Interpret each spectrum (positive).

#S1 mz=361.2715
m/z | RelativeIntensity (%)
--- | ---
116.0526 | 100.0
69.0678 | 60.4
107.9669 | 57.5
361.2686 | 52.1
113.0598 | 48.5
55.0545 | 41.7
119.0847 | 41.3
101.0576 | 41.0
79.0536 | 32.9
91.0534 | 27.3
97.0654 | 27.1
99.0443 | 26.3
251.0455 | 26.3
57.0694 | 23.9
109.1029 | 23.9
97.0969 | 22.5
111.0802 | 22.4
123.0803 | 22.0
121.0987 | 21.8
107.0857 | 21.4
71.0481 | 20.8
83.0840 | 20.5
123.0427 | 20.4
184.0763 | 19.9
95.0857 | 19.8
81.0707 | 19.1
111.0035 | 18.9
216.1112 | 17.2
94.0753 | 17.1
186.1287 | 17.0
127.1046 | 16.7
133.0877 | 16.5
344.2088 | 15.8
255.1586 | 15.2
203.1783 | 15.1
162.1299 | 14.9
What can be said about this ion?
By mass alone: 119.0847 C9H11+, 113.0598 C6H9O2+, 107.0857 C8H11+, 99.0443 C5H7O2+, 97.0654 C6H9O+, 95.0857 C7H11+, 91.0534 C7H7+, 81.0707 C6H9+, 79.0536 C6H7+, 57.0694 C4H9+, 55.0545 C4H7+. Often a marker: 91.0534 (benzyl or tropylium); isomers are possible. Eluted at 17.0 min.

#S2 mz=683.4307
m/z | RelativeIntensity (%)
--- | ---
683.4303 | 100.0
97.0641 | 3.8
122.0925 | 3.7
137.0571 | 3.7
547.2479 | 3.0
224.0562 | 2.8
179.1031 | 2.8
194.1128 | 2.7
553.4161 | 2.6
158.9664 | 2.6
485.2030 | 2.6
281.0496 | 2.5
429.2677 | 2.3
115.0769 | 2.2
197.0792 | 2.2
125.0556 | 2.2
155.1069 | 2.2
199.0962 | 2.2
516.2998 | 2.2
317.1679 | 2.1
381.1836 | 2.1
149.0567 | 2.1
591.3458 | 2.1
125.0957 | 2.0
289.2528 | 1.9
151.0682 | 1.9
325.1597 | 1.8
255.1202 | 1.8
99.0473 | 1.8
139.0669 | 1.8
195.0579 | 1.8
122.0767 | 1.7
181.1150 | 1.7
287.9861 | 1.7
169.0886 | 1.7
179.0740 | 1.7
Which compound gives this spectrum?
Tentative composition C35H64NaO11+. This ion alone may not settle the call. Eluted at 17.2 min.

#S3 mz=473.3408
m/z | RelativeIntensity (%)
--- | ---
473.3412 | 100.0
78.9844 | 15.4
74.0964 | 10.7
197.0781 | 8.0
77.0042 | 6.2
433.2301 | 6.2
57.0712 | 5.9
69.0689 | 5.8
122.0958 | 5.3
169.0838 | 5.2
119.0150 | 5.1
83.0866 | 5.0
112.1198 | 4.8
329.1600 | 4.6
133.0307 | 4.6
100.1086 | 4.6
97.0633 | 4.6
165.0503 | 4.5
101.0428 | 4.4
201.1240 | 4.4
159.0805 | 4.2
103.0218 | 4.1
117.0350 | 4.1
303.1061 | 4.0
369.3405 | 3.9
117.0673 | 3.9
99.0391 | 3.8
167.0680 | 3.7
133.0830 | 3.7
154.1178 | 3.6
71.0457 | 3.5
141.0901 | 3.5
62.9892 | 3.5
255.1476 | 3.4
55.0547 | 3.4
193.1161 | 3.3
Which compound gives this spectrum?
By mass alone: 122.0958 C8H12N+, 74.0964 C4H12N+, 69.0689 C5H9+, 55.0547 C4H7+. Eluted at 17.1 min.

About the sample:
Study organism: Homo sapiens
Acquired on: 6545 Q-TOF LC/MS
Data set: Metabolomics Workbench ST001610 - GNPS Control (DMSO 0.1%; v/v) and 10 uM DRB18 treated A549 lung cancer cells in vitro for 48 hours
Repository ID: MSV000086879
